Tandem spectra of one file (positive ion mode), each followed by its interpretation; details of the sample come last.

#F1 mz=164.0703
	55.0547: 4% = C4H7+ loss of C5H3NO2
	67.0545: 26% = C5H7+ loss of C4H3NO2
	80.0496: 9% = C5H6N+ loss of C4H4O2
	81.0699: 7% = C6H9+ loss of C3HNO2
	82.0652: 11% = C5H8N+ loss of C4H2O2
	91.0541: 3%
	95.0855: 3%
	108.0807: 9% = C7H10N+ loss of C2O2
	109.1012: 4%
	115.0522: 9%
	116.0600: 10%
	122.0963: 4%
	136.0757: 100% = C8H10NO+ loss of CO
	136.1114: 3%
	137.0792: 6%
	140.0702: 3%
	160.0756: 8%
	164.0704: 23% = precursor
Result: C9H10NO2+; most likely C9H9NO2 as [M+H]+. No structure assigned. Retention time: 3.1 min.

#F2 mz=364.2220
	55.0547: 6% = C4H7+
	72.0810: 11% = C4H10N+
	83.0857: 7% = C6H11+
	87.0441: 10% = C4H7O2+
	89.0597: 12%
	108.0806: 10% = C7H10N+
	126.0915: 10% = C7H12NO+
	133.0855: 5%
	134.0577: 8%
	150.0914: 8% = C9H12NO+
	168.1019: 31% = C9H14NO2+ loss of C10H16N2O2
	194.1046: 8% = C10H14N2O2+•
	204.0631: 5%
	221.1285: 7% = C12H17N2O2+ loss of C7H13NO2
	239.1388: 43% = C12H19N2O3+ loss of C7H11NO
	275.1730: 5%
	303.1701: 6% = C17H23N2O3+ loss of C2H7NO
	364.2232: 100% = precursor
Result: C19H30N3O4+; most likely C19H29N3O4 as [M+H]+. No structure assigned. A better scan would help confirm this. Retention time: 3.1 min.
Possible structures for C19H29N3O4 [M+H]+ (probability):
  Phe-Val-Val, CC(C)C(NC(=O)C(NC(=O)C(N)Cc1ccccc1)C(C)C)C(=O)O (0.30)
  Val-Phe-Val, CC(C)C(N)C(=O)NC(Cc1ccccc1)C(=O)NC(C(=O)O)C(C)C (0.03)
  something else (0.67)

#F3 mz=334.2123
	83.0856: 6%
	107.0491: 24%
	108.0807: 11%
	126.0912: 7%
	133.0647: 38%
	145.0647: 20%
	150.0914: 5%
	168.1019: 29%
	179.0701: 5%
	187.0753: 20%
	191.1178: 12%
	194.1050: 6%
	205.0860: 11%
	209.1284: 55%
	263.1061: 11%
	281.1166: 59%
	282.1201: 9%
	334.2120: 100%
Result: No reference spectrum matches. Formula: undetermined. Low-mass fragments fit 150.0914 C9H12NO+, 126.0912 C7H12NO+, 108.0807 C7H10N+, 107.0491 C7H7O+, 83.0856 C6H11+. Retention time: 3.2 min.

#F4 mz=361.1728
	69.0702: 2%
	81.0699: 2%
	148.0731: 7% = C7H11NNaO+
	204.0630: 56% = C9H11NNaO3+ loss of C8H15NO2
	205.0663: 2%
	234.1097: 3% = C11H17NNaO3+ loss of C6H9NO2
	331.0446: 3%
	346.0670: 2%
	361.1736: 100% = precursor
Result: Ion formula probably C17H26N2NaO5+. This ion alone may not settle the call. Retention time: 3.4 min.

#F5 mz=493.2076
	69.0701: 20% = C5H9+
	71.0494: 13% = C4H7O+
	87.0441: 10% = C4H7O2+
	89.0597: 49% = C4H9O2+
	109.1011: 26% = C8H13+
	127.1116: 55% = C8H15O+
	133.0858: 22%
	167.1042: 48% = C8H16NaO2+
	185.1147: 71% = C8H18NaO3+
	202.9618: 53% = C4H4NaO6S+
	220.9727: 100% = C4H6NaO7S+
	249.1093: 47%
	251.1253: 16% = C12H20NaO4+
	267.1198: 75%
	331.0822: 24% = C12H20NaO7S+ loss of C8H18O3
	347.0770: 19% = C12H20NaO8S+ loss of C8H18O2
	365.0875: 29% = C12H22NaO9S+ loss of C8H16O
	475.1960: 12% = C20H36NaO9S+ loss of H2O
Result: C20H38NaO10S+; most likely C20H38O10S as [M+Na]+. No structure assigned. Retention time: 3.4 min.

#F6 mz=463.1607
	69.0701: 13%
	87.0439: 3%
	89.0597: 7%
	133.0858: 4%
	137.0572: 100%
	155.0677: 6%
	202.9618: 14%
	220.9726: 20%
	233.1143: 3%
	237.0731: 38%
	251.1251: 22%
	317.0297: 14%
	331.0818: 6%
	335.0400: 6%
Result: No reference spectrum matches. Formula: undetermined. Low-mass fragments fit 89.0597 C4H9O2+, 69.0701 C5H9+. Retention time: 3.5 min.

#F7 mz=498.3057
	89.0597: 10% = C4H9O2+
	99.0440: 15% = C5H7O2+
	127.0752: 12% = C7H11O2+
	175.0751: 12% = C11H11O2+
	227.1429: 35% = C16H19O+
	265.1583: 16% = C19H21O+
	307.1685: 35%
	325.1794: 39%
	339.1953: 11%
	343.1904: 17%
	349.1794: 11%
	367.1897: 19% = C23H27O4+ loss of C3H17NO4
	385.1996: 11% = C23H29O5+ loss of C3H15NO3
	391.2271: 12%
	409.2371: 25% = C26H33O4+ loss of H11NO4
	427.2476: 26% = C26H35O5+ loss of H9NO3
	445.2581: 100% = C26H37O6+ loss of 2 H2O + NH3
	446.2611: 12%
Result: C26H44NO8+; most likely C26H40O8 as [M+NH4]+. No structure assigned. Retention time: 3.7 min.

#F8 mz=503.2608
	73.0286: 17% = C3H5O2+
	73.0649: 1% = C4H9O+
	80.0545: 2%
	87.0440: 4% = C4H7O2+
	89.0597: 20% = C4H9O2+
	102.0674: 1%
	115.0754: 2% = C6H11O2+
	117.0906: 1%
	131.0701: 1%
	133.0858: 9%
	155.0986: 1%
	177.1120: 3% = C8H17O4+
	199.1248: 1%
	205.1068: 1%
	221.1384: 1%
	345.1443: 1%
	485.2503: 1% = C26H38NaO7+ loss of H2O
	503.2612: 100% = precursor
Result: Ion formula probably C26H40NaO8+. Retention time: 3.7 min.

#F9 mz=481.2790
	89.0597: 33% = C4H9O2+
	95.0854: 36% = C7H11+
	145.1010: 33% = C11H13+
	159.1167: 30% = C12H15+
	161.1323: 36% = C12H17+
	171.1167: 32% = C13H15+
	173.1324: 35% = C13H17+
	187.1480: 54% = C14H19+
	233.1534: 31% = C15H21O2+
	243.1376: 37% = C16H19O2+
	309.1842: 45%
	315.2310: 100% = C21H31O2+ loss of C5H10O6
	327.1949: 42%
	339.2316: 40% = C23H31O2+ loss of C3H10O6
	357.2423: 30% = C23H33O3+ loss of C3H8O5
	369.2062: 40% = C23H29O4+ loss of C3H12O4
	375.2528: 53% = C23H35O4+ loss of C3H6O4
	385.2373: 36% = C24H33O4+ loss of C2H8O4
Result: Ion formula probably C26H41O8+. Retention time: 3.8 min.

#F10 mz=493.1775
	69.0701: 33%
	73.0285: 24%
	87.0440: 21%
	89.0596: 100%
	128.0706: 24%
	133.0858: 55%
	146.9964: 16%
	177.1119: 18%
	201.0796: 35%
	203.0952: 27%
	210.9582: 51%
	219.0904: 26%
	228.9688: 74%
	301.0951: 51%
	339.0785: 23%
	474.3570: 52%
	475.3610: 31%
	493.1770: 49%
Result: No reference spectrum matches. Formula: undetermined. Low-mass fragments fit 128.0706 C6H10NO2+, 89.0596 C4H9O2+, 87.0440 C4H7O2+, 73.0285 C3H5O2+, 69.0701 C5H9+. Retention time: 3.9 min.

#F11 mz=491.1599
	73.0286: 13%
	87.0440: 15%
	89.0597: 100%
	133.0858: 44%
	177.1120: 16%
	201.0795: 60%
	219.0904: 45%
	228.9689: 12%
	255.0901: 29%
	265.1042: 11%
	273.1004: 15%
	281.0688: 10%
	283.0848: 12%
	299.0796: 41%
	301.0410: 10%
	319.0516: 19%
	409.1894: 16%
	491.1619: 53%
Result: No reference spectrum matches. Formula: undetermined. Low-mass fragments fit 89.0597 C4H9O2+, 87.0440 C4H7O2+, 73.0286 C3H5O2+. Retention time: 3.9 min.

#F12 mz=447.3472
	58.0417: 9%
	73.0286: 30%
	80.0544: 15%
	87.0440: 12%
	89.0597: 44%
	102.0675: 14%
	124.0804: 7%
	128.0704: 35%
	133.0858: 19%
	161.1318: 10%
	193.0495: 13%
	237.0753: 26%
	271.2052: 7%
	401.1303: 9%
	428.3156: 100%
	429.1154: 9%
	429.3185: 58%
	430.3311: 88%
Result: Ion formula probably C28H47O4+. The call may need more than this one scan. Some main peaks are unassigned, so the spectrum may be mixed. Retention time: 4.4 min.

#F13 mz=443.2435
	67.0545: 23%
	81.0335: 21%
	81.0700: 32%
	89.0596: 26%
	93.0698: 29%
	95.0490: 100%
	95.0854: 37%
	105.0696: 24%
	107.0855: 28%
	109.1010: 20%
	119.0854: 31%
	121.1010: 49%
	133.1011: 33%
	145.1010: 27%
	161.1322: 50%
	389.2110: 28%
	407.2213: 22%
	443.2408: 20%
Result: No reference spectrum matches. Formula candidates: C27H31N4O2+ 0.34. Neutral losses: 2 H2O to 407.2213, 3 H2O to 389.2110. Low-mass fragments fit 161.1322 C12H17+, 145.1010 C11H13+, 121.1010 C9H13+, 119.0854 C9H11+, 109.1010 C8H13+, 107.0855 C8H11+, 105.0696 C8H9+, 95.0854 C7H11+, 95.0490 C6H7O+, 93.0698 C7H9+, 89.0596 C4H9O2+, 81.0700 C6H9+, 81.0335 C5H5O+, 67.0545 C5H7+. Retention time: 4.8 min.

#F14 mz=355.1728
	67.0545: 5% = C5H7+
	69.0701: 5% = C5H9+
	73.0285: 3% = C3H5O2+
	79.0543: 18% = C6H7+
	81.0700: 4% = C6H9+
	89.0598: 5% = C4H9O2+
	95.0857: 3% = C7H11+
	97.0647: 27% = C6H9O+
	107.0855: 3% = C8H11+
	119.0853: 3% = C9H11+
	121.1012: 3% = C9H13+
	157.0861: 9% = C8H13O3+ loss of C8H15NaO4
	179.0676: 5% = C8H12NaO3+ loss of C8H16O4
	217.1072: 8% = C10H17O5+ loss of C6H11NaO2
	235.1305: 3% = C12H20NaO3+ loss of C4H8O4
	239.0890: 5% = C10H16NaO5+ loss of C6H12O2
	295.1508: 21% = C14H24NaO5+ loss of C2H4O2
	355.1725: 100% = precursor
Result: C16H28NaO7+; most likely C16H28O7 as [M+Na]+. No structure assigned. Retention time: 4.9 min.

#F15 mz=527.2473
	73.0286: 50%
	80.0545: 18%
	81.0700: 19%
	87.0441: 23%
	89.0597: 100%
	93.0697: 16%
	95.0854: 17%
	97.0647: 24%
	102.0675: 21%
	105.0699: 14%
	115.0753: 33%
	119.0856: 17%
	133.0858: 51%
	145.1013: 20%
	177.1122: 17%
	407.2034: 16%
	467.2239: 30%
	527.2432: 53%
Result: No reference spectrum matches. Formula candidates: C24H40NaO11+ 0.10. Low-mass fragments fit 145.1013 C11H13+, 119.0856 C9H11+, 115.0753 C6H11O2+, 105.0699 C8H9+, 97.0647 C6H9O+, 95.0854 C7H11+, 93.0697 C7H9+, 89.0597 C4H9O2+, 87.0441 C4H7O2+, 81.0700 C6H9+, 73.0286 C3H5O2+. Retention time: 4.9 min.

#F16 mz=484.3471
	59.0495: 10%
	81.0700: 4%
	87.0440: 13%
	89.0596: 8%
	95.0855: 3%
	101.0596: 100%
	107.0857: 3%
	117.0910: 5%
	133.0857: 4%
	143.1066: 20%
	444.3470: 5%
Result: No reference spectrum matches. Formula candidates: C23H50NO9+ 0.58. Top candidate: [M+NH4]+ of C23H46O9. Under C23H50NO9+: main product ions: 143.1066 C8H15O2+, 117.0910 C6H13O2+, 101.0596 C5H9O2+, 89.0596 C4H9O2+, 87.0440 C4H7O2+, 59.0495 C3H7O+. Retention time: 5.0 min.

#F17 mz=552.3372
	58.0417: 6%
	73.0286: 38% = C3H5O2+
	73.0650: 8% = C4H9O+
	80.0545: 15%
	87.0440: 19% = C4H7O2+
	89.0597: 100% = C4H9O2+
	90.0631: 6%
	102.0675: 13%
	124.0805: 9%
	129.0908: 8% = C7H13O2+
	133.0858: 49%
	146.0938: 6%
	166.0899: 6%
	177.1121: 17% = C8H17O4+
	188.1029: 7%
	215.1277: 76% = C11H19O4+
	221.1377: 7% = C10H21O5+
	347.2067: 7% = C17H31O7+
Result: C26H50NO11+; most likely C26H46O11 as [M+NH4]+. No structure assigned. Retention time: 5.0 min.

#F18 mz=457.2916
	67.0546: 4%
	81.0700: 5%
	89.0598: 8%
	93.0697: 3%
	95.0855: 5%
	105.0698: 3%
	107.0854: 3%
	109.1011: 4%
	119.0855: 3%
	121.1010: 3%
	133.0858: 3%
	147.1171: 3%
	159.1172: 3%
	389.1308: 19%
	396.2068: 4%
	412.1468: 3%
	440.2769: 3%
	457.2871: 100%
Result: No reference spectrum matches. Formula: undetermined. Low-mass fragments fit 159.1172 C12H15+, 147.1171 C11H15+, 121.1010 C9H13+, 119.0855 C9H11+, 109.1011 C8H13+, 107.0854 C8H11+, 105.0698 C8H9+, 95.0855 C7H11+, 93.0697 C7H9+, 89.0598 C4H9O2+, 81.0700 C6H9+, 67.0546 C5H7+. Retention time: 5.0 min.

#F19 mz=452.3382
	71.0858: 9% = C5H11+
	81.0700: 12% = C6H9+
	89.0233: 10% = C3H5O3+
	89.0598: 9%
	95.0605: 8%
	95.0855: 16% = C7H11+
	99.0804: 9% = C6H11O+
	110.0712: 15%
	119.0855: 10% = C9H11+
	143.1066: 37% = C8H15O2+
	241.1796: 94% = C14H25O3+
	353.2836: 13% = C25H37O+ loss of CH9NO4
	381.2778: 15% = C26H37O2+ loss of H9NO3
	388.2957: 11% = C25H40O3+•
	391.2952: 11%
	399.2900: 11% = C26H39O3+ loss of 2 H2O + NH3
	406.3063: 100% = C25H42O4+•
	407.3062: 10%
Result: Ion formula probably C26H46NO5+. A better scan would help confirm this. Retention time: 5.1 min.

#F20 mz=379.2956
	67.0545: 16% = C5H7+
	72.0810: 66% = C4H10N+
	81.0699: 18% = C6H9+
	109.1010: 8% = C8H13+
	123.1166: 7% = C9H15+
	147.0802: 15% = C10H11O+
	151.0752: 9% = C9H11O2+
	163.0752: 13% = C10H11O2+
	175.0752: 14% = C11H11O2+
	227.1793: 9%
	245.1896: 16% = C17H25O+ loss of C5H14N2O2
	255.1740: 9%
	273.1842: 15%
	290.2107: 13% = C18H28NO2+ loss of C4H11NO
	344.2582: 50% = C22H34NO2+ loss of H2O + NH3
	361.2847: 100% = C22H37N2O2+ loss of H2O
	362.2887: 10%
	379.2950: 23% = precursor
Result: C22H39N2O3+; most likely C22H38N2O3 as [M+H]+. No structure assigned. Retention time: 5.1 min.

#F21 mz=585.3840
	57.0703: 4% = C4H9+
	73.0286: 5% = C3H5O2+
	87.0440: 4%
	89.0597: 24% = C4H9O2+
	133.0858: 12%
	171.1379: 100% = C10H19O2+
	172.1412: 4%
	177.1120: 3%
Result: Tentatively CCCCCCCC(=O)OCCOCCOCCOCCOCCOCCOCCOCCOCCOCCO (C28H56O12, [M+H]+). Retention time: 5.2 min.
Possible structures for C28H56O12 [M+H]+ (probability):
  CCCCCCCC(=O)OCCOCCOCCOCCOCCOCCOCCOCCOCCOCCO (0.54)
  CCCCC(CC)C(=O)OCCOCCOCCOCCOCCOCCOCCOCCOCCOCCO (0.11)
  something else (0.35)

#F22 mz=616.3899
	57.0702: 4%
	87.0440: 5% = C4H7O2+
	89.0596: 13% = C4H9O2+
	103.0388: 13% = C4H7O3+ (piece *CCOCC(=O)O)
	133.0858: 7%
	171.1378: 100% = C10H19O2+ (piece *CCOC(=O)CCCCCCC)
	172.1411: 5%
Result: [M+NH4]+ of C28H54O13, probably CCCCCCCC(=O)OCCOCCOCCOCCOCCOCCOCCOCCOCCOCC(=O)O. Likely class: Carboxylic acids and derivatives. Retention time: 5.2 min.
Possible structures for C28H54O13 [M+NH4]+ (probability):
  CCCCCCCC(=O)OCCOCCOCCOCCOCCOCCOCCOCCOCCOCC(=O)O (0.74)
  CCCCC(CC)C(=O)OCCOCCOCCOCCOCCOCCOCCOCCOCCOCC(=O)O (0.04)
  something else (0.22)

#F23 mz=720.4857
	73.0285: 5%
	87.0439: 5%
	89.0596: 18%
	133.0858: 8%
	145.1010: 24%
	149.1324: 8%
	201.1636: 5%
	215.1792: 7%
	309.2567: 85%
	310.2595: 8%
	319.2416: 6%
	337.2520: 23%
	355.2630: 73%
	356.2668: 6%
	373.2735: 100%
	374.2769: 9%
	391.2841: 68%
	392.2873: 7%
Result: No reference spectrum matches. Formula: undetermined. Low-mass fragments fit 149.1324 C11H17+, 145.1010 C11H13+, 89.0596 C4H9O2+, 87.0439 C4H7O2+, 73.0285 C3H5O2+. Retention time: 5.3 min.

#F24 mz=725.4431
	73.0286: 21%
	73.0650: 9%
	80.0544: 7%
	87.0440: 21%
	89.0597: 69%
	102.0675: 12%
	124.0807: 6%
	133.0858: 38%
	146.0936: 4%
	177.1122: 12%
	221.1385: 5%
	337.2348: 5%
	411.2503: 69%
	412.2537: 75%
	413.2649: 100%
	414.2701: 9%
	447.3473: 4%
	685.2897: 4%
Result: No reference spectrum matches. Formula: undetermined. Low-mass fragments fit 89.0597 C4H9O2+, 87.0440 C4H7O2+, 73.0650 C4H9O+, 73.0286 C3H5O2+. Retention time: 5.4 min.

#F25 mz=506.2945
	72.0810: 53% = C4H10N+
	81.0700: 9% = C6H9+
	89.0597: 6% = C4H9O2+
	93.0698: 8% = C7H9+
	95.0854: 14% = C7H11+
	107.0855: 9% = C8H11+
	109.1012: 12% = C8H13+
	118.0861: 100% = C5H12NO2+
	119.0847: 6% = C9H11+
	121.1012: 10% = C9H13+
	133.1011: 7%
	135.1166: 8% = C10H15+
	147.1169: 6% = C11H15+
	189.1639: 6% = C14H21+
	213.1631: 5% = C16H21+
	231.1743: 7% = C16H23O+
	249.1846: 30% = C16H25O2+
	309.2051: 5% = C18H29O4+ loss of C6H15NO6
Result: Ion formula probably C24H44NO10+. This ion alone may not settle the call. Retention time: 5.4 min.

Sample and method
Organism: Homo sapiens
Instrument: Q Exactive
Study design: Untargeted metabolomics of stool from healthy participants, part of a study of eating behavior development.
Method: C18 RP-UHPLC, Q Exactive, positive mode
Extract: ethanol-water (9:1)
Material: stool
Clinical group: healthy
Study: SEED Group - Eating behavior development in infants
